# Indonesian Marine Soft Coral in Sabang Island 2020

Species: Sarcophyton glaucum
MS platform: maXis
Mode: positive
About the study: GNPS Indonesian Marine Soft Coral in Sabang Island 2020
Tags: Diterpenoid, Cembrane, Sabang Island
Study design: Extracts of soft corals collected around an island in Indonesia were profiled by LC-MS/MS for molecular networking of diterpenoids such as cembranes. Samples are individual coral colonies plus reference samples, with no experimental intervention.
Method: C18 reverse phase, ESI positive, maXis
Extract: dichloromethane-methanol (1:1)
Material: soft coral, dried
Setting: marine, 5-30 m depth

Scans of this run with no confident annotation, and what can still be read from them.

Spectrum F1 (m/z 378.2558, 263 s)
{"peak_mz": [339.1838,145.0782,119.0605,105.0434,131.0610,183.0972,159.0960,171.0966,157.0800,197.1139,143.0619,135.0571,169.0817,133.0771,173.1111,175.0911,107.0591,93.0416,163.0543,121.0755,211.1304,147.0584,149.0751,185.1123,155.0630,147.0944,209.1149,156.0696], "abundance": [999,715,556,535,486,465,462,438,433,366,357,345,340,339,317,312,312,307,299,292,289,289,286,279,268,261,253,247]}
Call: Small ions: 119.0605 C7H7N2+. No formula scored well. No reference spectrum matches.

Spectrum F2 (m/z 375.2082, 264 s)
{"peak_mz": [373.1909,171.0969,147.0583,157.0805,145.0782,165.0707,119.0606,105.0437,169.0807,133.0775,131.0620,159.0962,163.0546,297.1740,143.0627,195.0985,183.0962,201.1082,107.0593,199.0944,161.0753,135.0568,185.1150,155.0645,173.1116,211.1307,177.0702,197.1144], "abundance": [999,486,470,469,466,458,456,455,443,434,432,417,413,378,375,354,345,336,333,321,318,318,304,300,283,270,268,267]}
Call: Small ions: 163.0546 C13H7+, 119.0606 C7H7N2+. No formula scored well. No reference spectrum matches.

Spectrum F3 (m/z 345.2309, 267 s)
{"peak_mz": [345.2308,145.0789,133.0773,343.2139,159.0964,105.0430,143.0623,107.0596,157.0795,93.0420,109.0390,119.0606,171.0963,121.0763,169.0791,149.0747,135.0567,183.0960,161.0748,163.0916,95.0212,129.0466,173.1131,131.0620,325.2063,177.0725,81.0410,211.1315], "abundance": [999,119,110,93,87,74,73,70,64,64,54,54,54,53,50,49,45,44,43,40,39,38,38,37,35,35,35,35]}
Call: Small ions: 119.0606 C7H7N2+. No formula scored well. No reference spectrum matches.

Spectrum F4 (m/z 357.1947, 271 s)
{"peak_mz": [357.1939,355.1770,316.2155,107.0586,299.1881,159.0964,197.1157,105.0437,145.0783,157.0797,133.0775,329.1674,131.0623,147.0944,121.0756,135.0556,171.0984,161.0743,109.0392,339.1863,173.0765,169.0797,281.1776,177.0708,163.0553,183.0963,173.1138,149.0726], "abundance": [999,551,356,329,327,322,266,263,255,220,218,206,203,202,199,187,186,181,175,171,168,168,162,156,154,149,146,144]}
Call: Small ions: 109.0392 C5H5N2O+. No formula scored well. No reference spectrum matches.

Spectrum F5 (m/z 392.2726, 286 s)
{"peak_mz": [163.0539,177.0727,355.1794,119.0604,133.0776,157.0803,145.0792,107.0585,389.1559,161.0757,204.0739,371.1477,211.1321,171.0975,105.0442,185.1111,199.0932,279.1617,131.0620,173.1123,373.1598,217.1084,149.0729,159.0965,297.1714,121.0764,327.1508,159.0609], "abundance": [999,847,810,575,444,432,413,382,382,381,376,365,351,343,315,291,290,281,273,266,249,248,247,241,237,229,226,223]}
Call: Small ions: 119.0604 C7H7N2+, 105.0442 C6H5N2+. No formula scored well. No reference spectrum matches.

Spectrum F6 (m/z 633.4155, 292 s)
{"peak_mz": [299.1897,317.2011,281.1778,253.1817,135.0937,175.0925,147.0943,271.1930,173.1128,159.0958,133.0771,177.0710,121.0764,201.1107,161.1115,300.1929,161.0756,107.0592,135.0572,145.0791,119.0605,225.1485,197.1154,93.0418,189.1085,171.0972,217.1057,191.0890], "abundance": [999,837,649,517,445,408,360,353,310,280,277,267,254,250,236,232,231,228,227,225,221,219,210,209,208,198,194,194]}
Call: Ion formula C40H57O6+; adduct and structure open. This ion alone may not settle the call. Much of the strong signal is not assigned to this ion.

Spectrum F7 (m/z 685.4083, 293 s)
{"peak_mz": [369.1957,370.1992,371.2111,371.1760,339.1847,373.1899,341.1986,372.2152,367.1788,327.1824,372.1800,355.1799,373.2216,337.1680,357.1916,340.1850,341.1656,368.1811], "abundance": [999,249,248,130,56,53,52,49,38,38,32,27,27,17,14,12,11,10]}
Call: Tentative formulas, best first: C38H57N2O9+, score 0.10. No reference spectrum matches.

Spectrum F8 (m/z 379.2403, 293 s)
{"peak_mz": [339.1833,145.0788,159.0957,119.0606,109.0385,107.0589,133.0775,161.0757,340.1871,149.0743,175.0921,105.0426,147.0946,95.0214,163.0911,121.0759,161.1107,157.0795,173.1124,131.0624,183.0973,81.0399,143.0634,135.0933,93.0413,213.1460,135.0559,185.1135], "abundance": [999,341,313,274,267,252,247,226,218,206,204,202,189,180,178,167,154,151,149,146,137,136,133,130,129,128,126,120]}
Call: Small ions: 119.0606 C7H7N2+. No formula scored well. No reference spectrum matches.

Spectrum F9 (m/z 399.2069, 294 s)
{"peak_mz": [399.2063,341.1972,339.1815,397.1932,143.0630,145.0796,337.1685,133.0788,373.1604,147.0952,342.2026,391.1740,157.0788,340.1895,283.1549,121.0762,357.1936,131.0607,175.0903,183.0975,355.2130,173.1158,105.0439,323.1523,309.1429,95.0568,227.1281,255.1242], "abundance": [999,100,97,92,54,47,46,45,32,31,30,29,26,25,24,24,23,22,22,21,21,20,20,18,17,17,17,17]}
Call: No formula scored well. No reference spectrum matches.

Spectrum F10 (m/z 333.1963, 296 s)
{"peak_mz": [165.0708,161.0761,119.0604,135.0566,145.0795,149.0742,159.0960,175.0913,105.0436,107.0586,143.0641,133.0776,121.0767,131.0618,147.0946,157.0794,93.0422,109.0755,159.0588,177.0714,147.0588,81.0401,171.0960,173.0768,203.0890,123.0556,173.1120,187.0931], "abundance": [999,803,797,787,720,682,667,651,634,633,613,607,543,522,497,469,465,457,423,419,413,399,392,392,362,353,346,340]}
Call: Small ions: 123.0556 C6H7N2O+, 119.0604 C7H7N2+, 109.0755 C6H9N2+. No formula scored well. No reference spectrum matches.

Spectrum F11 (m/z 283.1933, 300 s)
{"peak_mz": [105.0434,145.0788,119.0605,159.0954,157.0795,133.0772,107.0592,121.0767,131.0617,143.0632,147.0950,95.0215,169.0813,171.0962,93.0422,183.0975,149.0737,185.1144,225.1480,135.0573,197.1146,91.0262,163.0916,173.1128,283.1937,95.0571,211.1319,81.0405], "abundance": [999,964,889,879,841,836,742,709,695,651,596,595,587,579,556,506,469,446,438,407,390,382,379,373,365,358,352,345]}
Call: Small ions: 119.0605 C7H7N2+. No formula scored well. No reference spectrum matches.

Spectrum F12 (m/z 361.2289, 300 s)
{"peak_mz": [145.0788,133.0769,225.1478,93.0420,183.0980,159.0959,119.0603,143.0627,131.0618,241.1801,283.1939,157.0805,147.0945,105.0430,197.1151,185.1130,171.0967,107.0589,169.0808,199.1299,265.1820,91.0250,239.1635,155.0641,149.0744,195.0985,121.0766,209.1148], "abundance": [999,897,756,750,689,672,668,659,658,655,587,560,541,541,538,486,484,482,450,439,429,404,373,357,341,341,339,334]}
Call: Small ions: 119.0603 C7H7N2+. No formula scored well. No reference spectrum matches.

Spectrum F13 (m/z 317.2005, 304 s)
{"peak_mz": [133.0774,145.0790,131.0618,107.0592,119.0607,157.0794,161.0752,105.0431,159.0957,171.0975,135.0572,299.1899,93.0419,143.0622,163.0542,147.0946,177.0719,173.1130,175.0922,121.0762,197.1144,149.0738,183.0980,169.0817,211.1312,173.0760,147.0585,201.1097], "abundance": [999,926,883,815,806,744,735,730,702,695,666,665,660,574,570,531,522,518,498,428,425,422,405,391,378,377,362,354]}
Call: Neutral losses: H2O to 299.1899. Small ions: 119.0607 C7H7N2+. No formula scored well. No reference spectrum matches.

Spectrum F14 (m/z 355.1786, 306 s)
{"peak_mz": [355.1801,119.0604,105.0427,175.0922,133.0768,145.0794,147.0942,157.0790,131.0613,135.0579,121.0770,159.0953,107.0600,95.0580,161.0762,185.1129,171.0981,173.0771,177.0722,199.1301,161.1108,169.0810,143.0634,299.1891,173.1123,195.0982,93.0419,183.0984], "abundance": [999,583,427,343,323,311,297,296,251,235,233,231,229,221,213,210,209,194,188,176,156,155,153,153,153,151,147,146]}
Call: Small ions: 119.0604 C7H7N2+, 107.0600 C6H7N2+. No formula scored well. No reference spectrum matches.

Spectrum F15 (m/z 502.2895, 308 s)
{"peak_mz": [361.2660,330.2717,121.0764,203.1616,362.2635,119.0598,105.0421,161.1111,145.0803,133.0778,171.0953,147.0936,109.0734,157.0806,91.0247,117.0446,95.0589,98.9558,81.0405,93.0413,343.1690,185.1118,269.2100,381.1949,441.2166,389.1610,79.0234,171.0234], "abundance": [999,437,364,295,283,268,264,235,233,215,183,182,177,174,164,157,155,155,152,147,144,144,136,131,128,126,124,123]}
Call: Small ions: 117.0446 C7H5N2+. No formula scored well. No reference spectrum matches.

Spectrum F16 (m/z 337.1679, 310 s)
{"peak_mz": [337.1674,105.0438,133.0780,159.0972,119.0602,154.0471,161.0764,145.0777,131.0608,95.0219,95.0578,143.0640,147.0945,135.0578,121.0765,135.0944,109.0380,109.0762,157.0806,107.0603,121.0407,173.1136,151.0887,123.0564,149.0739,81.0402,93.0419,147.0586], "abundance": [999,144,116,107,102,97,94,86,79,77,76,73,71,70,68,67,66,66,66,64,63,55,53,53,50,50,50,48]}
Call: Small ions: 119.0602 C7H7N2+, 109.0762 C6H9N2+, 107.0603 C6H7N2+. No formula scored well. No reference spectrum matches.

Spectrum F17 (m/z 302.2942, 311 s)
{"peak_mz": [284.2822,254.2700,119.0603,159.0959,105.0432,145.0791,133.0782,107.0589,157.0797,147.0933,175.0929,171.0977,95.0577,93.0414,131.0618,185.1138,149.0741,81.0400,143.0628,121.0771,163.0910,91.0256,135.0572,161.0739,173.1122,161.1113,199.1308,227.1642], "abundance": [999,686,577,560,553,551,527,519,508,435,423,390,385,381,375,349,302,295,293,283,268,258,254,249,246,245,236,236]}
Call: Neutral losses: H2O to 284.2822. No formula scored well. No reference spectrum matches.

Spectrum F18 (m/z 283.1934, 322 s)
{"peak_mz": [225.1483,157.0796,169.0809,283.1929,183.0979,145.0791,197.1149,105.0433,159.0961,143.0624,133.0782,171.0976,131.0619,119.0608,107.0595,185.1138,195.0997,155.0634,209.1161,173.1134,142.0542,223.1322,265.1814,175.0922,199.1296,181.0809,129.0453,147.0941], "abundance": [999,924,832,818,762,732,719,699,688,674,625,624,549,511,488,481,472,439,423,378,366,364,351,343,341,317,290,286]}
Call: Neutral losses: H2O to 265.1814. Small ions: 129.0453 C8H5N2+, 119.0608 C7H7N2+. No formula scored well. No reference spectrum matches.

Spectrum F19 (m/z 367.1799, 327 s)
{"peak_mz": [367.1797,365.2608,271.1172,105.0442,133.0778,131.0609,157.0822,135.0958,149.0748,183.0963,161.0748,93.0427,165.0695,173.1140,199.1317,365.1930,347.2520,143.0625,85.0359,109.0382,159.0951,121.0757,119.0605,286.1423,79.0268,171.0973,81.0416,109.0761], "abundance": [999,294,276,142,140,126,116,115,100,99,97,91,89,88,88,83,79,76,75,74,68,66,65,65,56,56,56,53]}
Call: Small ions: 119.0605 C7H7N2+, 109.0761 C6H9N2+, 105.0442 C6H5N2+. No formula scored well. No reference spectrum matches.
